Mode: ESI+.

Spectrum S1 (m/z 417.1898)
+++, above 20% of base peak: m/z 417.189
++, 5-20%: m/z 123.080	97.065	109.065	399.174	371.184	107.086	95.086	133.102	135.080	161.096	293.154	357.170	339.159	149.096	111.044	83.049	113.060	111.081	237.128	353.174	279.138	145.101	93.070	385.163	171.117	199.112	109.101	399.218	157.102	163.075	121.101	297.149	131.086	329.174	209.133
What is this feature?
Mass differences fit CH2O2 to 371.184, C2H4O2 to 357.170, CH2O2 + H2O to 353.174, C6H12O6 to 237.128. Main product ions: 109.065 C7H9O+, 97.065 C6H9O+. Ion formula probably C23H29O7+. Confidence 0.59. RT 4.9 min.

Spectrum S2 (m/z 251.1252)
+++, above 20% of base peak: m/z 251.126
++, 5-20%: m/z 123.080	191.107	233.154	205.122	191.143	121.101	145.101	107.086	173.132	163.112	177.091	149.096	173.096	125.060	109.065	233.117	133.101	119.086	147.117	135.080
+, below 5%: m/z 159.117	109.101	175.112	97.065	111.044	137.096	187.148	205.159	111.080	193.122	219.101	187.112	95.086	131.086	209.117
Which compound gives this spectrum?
Peaks explained: 191.107 C12H15O2+, 177.091 C11H13O2+, 163.112 C11H15O+, 149.096 C10H13O+, 145.101 C11H13+, 107.086 C8H11+. Ion formula probably C12H20NaO4+. Confidence 0.59. RT 5.1 min.

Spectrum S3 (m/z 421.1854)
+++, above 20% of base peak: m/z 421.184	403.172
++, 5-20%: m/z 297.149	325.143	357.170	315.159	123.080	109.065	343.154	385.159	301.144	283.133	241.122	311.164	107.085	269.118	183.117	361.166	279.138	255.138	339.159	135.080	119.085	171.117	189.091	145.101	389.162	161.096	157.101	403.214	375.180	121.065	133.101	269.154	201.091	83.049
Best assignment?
Mass differences fit CH2O2 to 375.180, C2H4O2 to 361.166, CH2O2 + H2O to 357.170, C6H12O6 to 241.122. Assigned ions: 357.170 C21H25O5+, 343.154 C20H23O5+, 325.143 C20H21O4+, 315.159 C19H23O4+, 297.149 C19H21O3+, 109.065 C7H9O+. Ion C22H29O8+, likely [M+H]+ of C22H28O8; structure open. Confidence 0.82. RT 4.6 min.

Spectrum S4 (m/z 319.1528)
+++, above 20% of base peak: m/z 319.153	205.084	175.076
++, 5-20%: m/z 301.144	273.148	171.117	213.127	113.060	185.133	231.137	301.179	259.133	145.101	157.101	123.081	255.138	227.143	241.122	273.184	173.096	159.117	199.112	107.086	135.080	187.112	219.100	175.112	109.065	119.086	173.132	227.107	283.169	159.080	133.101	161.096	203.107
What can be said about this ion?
Mass differences fit CH2O2 to 273.148, C2H4O2 to 259.133, C6H10O4 to 173.096, C6H10O5 to 157.101. Fragment formulas: 301.144 C18H21O4+, 273.148 C17H21O3+, 175.076 C11H11O2+, 171.117 C13H15+. Ion formula probably C18H23O5+. Confidence 0.57. RT 4.9 min.

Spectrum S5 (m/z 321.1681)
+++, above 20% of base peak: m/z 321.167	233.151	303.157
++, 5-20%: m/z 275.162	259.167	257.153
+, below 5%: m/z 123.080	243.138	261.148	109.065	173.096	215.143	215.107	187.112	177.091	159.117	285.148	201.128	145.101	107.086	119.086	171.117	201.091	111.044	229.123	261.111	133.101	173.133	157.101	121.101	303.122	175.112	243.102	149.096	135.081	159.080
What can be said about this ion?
Mass differences fit H2O to 303.157, CH2O2 to 275.162. Small ions: 159.117 C12H15+, 145.101 C11H13+, 119.086 C9H11+, 109.065 C7H9O+, 107.086 C8H11+. Formula candidates: C16H26NaO5+, score 0.22. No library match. RT 4.8 min.

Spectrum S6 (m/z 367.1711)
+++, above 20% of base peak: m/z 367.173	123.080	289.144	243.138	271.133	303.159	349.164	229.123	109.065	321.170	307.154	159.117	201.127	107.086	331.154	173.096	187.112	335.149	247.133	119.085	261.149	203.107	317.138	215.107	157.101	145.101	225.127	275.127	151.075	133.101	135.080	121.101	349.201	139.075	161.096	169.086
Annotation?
Peaks explained: 289.144 C17H21O4+, 243.138 C16H19O2+. Ion formula probably C17H28NaO7+. Confidence 0.56. RT 4.7 min.

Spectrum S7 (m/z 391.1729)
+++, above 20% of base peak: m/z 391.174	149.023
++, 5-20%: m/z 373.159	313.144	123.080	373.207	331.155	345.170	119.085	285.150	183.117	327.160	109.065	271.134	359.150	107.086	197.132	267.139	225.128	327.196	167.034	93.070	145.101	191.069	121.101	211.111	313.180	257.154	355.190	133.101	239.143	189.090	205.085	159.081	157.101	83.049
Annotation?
Probably not a sample metabolite as such: calcium adduct ion, CaC16H33NO5S+. Confidence 0.53. RT 4.9 min.

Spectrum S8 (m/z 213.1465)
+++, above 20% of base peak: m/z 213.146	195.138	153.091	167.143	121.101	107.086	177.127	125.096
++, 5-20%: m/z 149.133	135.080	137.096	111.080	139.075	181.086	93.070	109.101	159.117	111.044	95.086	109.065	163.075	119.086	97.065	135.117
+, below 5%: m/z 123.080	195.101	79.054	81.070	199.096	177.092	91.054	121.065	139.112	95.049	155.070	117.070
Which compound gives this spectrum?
Ion formula probably C10H22NaO3+. This ion alone may not settle the call. RT 4.8 min.

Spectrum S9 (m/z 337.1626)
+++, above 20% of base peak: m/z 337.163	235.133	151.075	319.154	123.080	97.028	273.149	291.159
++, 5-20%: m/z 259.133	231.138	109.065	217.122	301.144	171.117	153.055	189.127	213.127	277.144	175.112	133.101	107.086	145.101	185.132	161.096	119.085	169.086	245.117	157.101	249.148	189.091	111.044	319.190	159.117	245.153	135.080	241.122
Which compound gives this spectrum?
Small ions: 171.117 C13H15+, 153.055 C8H9O3+, 133.101 C10H13+, 109.065 C7H9O+, 97.028 C5H5O2+. Formula: undetermined. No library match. RT 4.8 min.

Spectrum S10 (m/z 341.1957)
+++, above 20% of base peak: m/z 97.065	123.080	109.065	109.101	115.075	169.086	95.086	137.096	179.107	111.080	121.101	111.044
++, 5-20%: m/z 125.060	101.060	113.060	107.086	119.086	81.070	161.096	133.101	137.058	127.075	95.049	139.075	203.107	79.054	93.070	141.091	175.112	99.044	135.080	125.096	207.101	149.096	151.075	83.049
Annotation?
Main product ions: 109.101 C8H13+, 109.065 C7H9O+, 97.065 C6H9O+. Ion formula probably C18H29O6+. Confidence 0.80. RT 5.0 min.

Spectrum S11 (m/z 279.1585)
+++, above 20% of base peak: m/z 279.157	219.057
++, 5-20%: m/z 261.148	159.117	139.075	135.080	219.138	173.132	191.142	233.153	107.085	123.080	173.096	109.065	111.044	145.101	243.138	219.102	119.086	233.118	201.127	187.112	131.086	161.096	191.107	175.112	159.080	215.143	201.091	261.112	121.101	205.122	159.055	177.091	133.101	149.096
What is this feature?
Mass differences fit H2O to 261.148, 2 H2O to 243.138, CH2O2 to 233.153, C2H4O2 to 219.138. Small ions: 173.132 C13H17+, 159.117 C12H15+, 135.080 C9H11O+, 109.065 C7H9O+, 107.085 C8H11+. Formula: undetermined. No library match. RT 4.7 min.

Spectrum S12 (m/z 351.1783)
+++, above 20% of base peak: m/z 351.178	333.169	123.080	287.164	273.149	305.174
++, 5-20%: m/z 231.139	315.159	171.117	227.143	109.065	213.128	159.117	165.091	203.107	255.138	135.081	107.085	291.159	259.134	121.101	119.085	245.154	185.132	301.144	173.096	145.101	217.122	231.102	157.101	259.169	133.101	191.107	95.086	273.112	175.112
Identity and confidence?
Assigned ions: 333.169 C19H25O5+, 315.159 C19H23O4+, 305.174 C18H25O4+, 287.164 C18H23O3+, 273.149 C17H21O3+, 231.139 C15H19O2+. Ion C19H27O6+, likely [M+H]+ of C19H26O6; structure open. Confidence 0.71. RT 5.0 min.

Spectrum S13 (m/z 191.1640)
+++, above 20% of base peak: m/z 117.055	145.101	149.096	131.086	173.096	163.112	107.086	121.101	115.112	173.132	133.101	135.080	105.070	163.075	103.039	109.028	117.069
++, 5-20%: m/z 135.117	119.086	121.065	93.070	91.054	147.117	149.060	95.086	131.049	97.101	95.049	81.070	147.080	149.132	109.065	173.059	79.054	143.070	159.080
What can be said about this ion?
Ion formula probably C10H23O3+. This scan alone may not settle the call. Some main peaks are unassigned, so the spectrum may be mixed. RT 4.8 min.

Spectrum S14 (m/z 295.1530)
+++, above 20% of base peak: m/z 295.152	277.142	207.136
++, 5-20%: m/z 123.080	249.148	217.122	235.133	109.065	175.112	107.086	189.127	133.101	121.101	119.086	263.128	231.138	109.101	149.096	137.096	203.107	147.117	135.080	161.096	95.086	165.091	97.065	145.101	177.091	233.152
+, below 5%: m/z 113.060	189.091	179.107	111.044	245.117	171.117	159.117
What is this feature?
Mass differences fit H2O to 277.142, CH2O2 to 249.148, C2H4O2 to 235.133, C6H10O5 to 133.101. Small ions: 133.101 C10H13+, 119.086 C9H11+, 109.101 C8H13+, 109.065 C7H9O+, 107.086 C8H11+. Formula: undetermined. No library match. RT 5.0 min.

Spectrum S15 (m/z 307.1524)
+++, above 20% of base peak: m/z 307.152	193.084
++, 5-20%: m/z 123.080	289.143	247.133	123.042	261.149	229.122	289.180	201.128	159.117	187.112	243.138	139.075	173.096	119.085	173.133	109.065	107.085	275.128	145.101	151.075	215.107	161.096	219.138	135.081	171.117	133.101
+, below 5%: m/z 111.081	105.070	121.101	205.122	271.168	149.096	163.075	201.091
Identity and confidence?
Mass differences fit C2H4O2 to 247.133. Small ions: 173.133 C13H17+, 159.117 C12H15+, 119.085 C9H11+, 109.065 C7H9O+, 107.085 C8H11+. Formula: undetermined. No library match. RT 5.0 min.

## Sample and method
Source given for the study: environmental samples
Instrument: Q Exactive
Preparation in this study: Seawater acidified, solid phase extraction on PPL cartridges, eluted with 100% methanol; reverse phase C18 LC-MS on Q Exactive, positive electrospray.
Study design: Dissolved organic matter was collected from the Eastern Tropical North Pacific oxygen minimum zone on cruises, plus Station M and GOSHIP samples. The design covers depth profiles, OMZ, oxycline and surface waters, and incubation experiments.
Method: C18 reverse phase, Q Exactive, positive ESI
Extract: solid phase extraction (PPL), methanol
Material: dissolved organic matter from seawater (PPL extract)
Data set: Lab ETNP 2017 and 2018
Keywords: DOM, marine metabolomes
Accession: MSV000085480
